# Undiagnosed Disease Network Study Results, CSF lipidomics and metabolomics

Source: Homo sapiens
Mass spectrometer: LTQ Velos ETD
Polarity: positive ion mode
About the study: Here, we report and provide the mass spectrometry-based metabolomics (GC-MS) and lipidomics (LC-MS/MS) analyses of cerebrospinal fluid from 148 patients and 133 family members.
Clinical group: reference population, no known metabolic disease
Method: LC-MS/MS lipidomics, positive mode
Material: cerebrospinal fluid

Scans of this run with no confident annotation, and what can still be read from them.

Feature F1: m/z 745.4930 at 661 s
tall (> 40 %): 219.1465 [C8H19N4O3+],728.4611 [C44H62N3O6+ (NH3 lost)] | medium (10–40 %): 727.6507,672.4468 | short (≤ 10 %): 203.1219
Interpretation: Tentative composition C44H65N4O6+. Another ion of the same compound would help confirm this.

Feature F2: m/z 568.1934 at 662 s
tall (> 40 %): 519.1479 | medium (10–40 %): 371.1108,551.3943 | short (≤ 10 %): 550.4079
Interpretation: Likely siloxane background ion. This scan alone may not settle the call.

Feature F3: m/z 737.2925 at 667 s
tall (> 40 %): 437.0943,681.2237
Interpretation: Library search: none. Formula candidates: C32H49O19+ 0.20.

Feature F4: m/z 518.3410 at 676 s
tall (> 40 %): 389.1887 [C22H30O4P+],445.2520 [C26H38O4P+ (C4H11N lost)] | medium (10–40 %): 501.3148 [C30H46O4P+ (NH3 lost)] | short (≤ 10 %): 333.1252 [C18H22O4P+],325.0652,441.4912,177.2235,240.2125,277.0363,431.3987,452.0637
Interpretation: Tentative composition C30H49NO4P+. Another ion of the same compound would help confirm this.

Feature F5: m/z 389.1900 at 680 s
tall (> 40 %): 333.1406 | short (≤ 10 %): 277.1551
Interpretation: Tentative composition C21H29N2O3S+. This scan alone may not settle the call.

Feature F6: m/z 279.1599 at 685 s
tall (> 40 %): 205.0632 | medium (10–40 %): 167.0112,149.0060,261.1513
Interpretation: Ion formula C16H23O4+; adduct and structure open. This scan alone may not settle the call. Some main peaks are unassigned, so the spectrum may be mixed.

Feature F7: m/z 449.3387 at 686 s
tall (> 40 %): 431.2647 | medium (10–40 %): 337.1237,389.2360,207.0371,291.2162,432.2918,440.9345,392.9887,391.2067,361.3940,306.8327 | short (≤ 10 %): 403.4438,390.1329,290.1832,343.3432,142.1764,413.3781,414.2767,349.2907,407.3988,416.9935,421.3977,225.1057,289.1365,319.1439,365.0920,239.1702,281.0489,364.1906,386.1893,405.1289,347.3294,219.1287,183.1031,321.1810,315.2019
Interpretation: Tentative composition C26H45N2O4+. This scan alone may not settle the call. Some main peaks are unassigned, so the spectrum may be mixed.

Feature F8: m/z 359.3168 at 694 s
tall (> 40 %): 341.3057 [C21H41O3+ (H2O lost)],109.1012 [C8H13+],95.0856 [C7H11+],147.1178 [C11H15+] | medium (10–40 %): 130.8896,168.0707,348.9200,249.0047,178.0301,348.8967
Interpretation: A weak lead: MG 18:0, C21H42O4, [M+H]+.

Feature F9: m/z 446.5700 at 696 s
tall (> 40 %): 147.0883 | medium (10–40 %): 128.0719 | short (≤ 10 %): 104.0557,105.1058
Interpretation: Likely siloxane background ion. This scan alone may not settle the call.

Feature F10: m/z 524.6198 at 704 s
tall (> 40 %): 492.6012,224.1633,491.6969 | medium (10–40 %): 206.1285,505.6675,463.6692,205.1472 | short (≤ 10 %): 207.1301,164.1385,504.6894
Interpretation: Likely inorganic or metal-containing ion. This scan alone may not settle the call.

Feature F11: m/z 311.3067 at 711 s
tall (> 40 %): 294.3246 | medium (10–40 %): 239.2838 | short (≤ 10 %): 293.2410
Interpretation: Ion formula C19H39N2O+; adduct and structure open. This scan alone may not settle the call. Some main peaks are unassigned, so the spectrum may be mixed.

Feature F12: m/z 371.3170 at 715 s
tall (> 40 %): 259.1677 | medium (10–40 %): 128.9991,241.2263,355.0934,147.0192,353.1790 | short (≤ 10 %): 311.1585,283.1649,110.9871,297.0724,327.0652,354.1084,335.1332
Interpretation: Ion formula C22H43O4+; adduct and structure open. This scan alone may not settle the call. Some main peaks are unassigned, so the spectrum may be mixed.

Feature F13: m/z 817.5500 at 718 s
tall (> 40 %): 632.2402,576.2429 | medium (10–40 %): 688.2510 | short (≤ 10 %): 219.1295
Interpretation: Tentative composition C48H73N4O7+. This scan alone may not settle the call. Some main peaks are unassigned, so the spectrum may be mixed.

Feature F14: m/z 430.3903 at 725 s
tall (> 40 %): 297.3021,174.1316 | medium (10–40 %): 412.3739 | short (≤ 10 %): 413.2832,311.2959 [C20H39O2+]
Interpretation: Ion C25H52NO4+, likely [M+H]+ of C25H51NO4; structure open. Class: Fatty Acyls. This scan alone may not settle the call.
Possible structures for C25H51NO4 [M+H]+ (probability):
  CCCCCCCCCCCCCCCC(=O)OC(C)CN(CC(C)O)CC(C)O (in silico), p=0.16
  not listed, p=0.84

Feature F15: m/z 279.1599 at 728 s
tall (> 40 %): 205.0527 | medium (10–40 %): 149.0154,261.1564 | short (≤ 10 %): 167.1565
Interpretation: Ion formula C16H23O4+; adduct and structure open. This scan alone may not settle the call. Some main peaks are unassigned, so the spectrum may be mixed.

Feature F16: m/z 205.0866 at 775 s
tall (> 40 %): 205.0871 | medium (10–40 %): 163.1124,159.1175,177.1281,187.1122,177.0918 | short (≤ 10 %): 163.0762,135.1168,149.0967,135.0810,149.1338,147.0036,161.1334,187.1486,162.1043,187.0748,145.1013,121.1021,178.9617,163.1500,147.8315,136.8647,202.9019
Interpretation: Tentative composition C12H13O3+. This scan alone may not settle the call.
